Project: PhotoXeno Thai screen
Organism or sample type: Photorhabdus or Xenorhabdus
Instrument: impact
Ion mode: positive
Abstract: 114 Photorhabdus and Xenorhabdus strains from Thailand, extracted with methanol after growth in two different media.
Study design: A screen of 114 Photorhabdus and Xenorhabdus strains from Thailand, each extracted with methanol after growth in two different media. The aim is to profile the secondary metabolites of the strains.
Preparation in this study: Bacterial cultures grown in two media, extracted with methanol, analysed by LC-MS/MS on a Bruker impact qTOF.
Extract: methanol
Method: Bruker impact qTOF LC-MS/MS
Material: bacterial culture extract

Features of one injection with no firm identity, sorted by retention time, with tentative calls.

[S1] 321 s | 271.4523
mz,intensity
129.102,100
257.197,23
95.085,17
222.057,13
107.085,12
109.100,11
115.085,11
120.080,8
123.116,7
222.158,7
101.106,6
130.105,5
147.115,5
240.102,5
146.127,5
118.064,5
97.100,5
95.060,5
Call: No annotation.

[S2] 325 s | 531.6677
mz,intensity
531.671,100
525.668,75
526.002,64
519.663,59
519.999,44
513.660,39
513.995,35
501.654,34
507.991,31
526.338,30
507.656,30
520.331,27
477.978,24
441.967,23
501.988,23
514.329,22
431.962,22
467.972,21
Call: Neutral losses: H2O to 513.660, CH2O to 501.654.

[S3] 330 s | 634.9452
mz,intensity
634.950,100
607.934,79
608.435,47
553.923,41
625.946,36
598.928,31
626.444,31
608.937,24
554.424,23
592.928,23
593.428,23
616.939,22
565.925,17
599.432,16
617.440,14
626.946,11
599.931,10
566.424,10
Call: Neutral losses: H2O to 616.939, HCN to 607.934, 2 H2O to 598.928.

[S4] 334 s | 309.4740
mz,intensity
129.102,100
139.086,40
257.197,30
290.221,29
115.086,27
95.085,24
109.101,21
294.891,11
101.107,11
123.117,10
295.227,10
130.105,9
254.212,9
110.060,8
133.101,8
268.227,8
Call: Small ions: 101.107 C5H13N2+.

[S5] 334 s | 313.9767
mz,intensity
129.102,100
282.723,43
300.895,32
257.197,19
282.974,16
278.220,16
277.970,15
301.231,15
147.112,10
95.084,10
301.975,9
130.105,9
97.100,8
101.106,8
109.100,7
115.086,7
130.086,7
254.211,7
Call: Small ions: 101.106 C5H13N2+, 97.100 C7H13+.

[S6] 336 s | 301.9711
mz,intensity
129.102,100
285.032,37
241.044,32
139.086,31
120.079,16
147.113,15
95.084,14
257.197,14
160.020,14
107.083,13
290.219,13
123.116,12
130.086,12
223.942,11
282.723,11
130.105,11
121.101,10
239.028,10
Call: No annotation.

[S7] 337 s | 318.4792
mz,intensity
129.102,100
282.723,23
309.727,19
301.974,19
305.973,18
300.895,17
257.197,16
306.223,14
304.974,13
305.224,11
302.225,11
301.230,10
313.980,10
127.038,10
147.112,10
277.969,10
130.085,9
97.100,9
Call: Small ions: 97.100 C7H13+.

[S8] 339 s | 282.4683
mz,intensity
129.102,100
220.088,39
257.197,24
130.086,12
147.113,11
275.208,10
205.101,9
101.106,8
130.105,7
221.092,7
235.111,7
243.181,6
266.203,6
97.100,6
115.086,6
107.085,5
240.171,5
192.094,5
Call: Not annotated.

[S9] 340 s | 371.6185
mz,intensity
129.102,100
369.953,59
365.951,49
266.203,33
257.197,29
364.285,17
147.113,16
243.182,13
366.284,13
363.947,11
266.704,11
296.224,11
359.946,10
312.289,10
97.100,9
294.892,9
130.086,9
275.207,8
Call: Small ions: 97.100 C7H13+.

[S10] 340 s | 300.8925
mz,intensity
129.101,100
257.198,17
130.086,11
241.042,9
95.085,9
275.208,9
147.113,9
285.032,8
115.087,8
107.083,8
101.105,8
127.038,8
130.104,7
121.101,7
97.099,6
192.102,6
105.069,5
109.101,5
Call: Small ions: 97.099 C7H13+.

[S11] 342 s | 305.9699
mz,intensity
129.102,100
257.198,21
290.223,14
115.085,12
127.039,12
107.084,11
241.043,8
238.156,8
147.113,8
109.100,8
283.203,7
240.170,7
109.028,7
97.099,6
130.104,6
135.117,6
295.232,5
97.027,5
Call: Small ions: 97.099 C7H13+.

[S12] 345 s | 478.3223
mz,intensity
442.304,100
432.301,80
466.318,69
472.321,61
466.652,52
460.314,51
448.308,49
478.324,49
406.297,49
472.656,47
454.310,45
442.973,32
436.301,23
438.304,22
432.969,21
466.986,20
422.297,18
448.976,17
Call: Neutral losses: H2O to 460.314, 2 H2O to 442.304.

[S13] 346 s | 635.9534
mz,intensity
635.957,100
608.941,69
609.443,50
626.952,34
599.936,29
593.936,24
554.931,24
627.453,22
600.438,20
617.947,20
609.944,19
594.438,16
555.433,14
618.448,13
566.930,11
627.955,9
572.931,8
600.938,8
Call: Neutral losses: H2O to 617.947, HCN to 608.941, 2 H2O to 599.936.

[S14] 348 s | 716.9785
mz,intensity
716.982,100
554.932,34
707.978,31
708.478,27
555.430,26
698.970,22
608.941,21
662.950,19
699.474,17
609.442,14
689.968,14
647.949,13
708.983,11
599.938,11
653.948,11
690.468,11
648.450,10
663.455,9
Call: Neutral losses: H2O to 698.970, HCN to 689.968, 3 H2O to 662.950, C6H10O5 to 554.932.

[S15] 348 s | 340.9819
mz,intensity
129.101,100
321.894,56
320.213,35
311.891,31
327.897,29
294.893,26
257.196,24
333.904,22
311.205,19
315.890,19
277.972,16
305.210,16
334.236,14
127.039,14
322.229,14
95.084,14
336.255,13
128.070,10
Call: No annotation.

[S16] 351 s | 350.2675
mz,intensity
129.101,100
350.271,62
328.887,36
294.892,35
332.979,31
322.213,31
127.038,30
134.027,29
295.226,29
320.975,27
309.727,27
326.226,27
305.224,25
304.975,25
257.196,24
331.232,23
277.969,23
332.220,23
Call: Ion formula probably C21H36NO3+. This scan alone may not settle the call. Much of the strong signal is not assigned to this ion.

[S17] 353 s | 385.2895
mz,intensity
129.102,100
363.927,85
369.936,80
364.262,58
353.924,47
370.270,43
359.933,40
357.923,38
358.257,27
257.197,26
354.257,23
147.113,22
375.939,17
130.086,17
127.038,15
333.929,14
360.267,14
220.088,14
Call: Unknown.

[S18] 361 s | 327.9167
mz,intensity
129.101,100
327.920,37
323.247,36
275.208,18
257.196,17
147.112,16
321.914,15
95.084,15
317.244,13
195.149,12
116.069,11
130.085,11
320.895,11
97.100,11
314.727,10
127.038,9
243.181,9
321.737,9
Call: Small ions: 116.069 C5H10NO2+, 97.100 C7H13+.

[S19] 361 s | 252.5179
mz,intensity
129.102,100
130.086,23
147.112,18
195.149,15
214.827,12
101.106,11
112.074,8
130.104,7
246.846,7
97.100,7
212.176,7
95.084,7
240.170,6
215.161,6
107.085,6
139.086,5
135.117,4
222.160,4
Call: No annotation.

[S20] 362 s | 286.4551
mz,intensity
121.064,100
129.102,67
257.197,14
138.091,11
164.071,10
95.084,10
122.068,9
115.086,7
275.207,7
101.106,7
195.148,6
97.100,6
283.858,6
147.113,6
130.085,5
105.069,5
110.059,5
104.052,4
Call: No confident match or formula.

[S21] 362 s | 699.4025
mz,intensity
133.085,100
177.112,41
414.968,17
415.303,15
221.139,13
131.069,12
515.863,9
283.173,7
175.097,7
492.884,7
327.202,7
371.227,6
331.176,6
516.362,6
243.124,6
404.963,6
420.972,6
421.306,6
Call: Ranked ion formulas (unconfirmed): C33H64O13P+, score 0.12.

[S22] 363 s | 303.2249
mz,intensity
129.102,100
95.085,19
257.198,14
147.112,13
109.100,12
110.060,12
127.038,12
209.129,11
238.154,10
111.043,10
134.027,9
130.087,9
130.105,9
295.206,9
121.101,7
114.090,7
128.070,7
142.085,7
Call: Ion C15H31N2O4+, likely [M+H]+ of C15H30N2O4; structure open. Likely class: Carboxylic acids and derivatives. Confidence 0.75.
Peak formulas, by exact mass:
  95.085: C7H11+
  109.100: C8H13+
  110.060: C6H8NO+
  111.043: C6H7O2+
  114.090: C6H12NO+
  121.101: C9H13+
  127.038: C6H7O3+
  128.070: C6H10NO2+
  130.087: C6H12NO2+
  142.085: C7H12NO2+
  147.112: C6H15N2O2+
Structure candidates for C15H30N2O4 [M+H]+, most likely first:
  CCCCCCC(O)CC(=O)NC(CCCCN)C(=O)O (in silico): 0.12
  other: 0.88

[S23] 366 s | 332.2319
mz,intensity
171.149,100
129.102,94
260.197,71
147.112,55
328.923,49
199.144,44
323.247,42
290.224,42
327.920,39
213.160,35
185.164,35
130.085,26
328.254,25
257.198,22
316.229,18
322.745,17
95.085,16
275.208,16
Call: Neutral losses: C2H2O to 290.224. Ranked ion formulas (unconfirmed): C19H30N3O2+, score 0.30.

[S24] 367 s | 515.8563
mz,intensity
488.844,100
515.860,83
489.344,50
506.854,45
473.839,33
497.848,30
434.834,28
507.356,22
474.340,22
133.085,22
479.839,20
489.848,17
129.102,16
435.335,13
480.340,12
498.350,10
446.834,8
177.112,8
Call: Neutral losses: H2O to 497.848, HCN to 488.844, 2 H2O to 479.839.

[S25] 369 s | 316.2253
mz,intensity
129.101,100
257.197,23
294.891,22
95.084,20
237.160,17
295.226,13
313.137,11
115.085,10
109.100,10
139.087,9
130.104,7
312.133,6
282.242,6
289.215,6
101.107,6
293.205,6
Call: Small ions: 115.085 C5H11N2O+, 101.107 C5H13N2+.
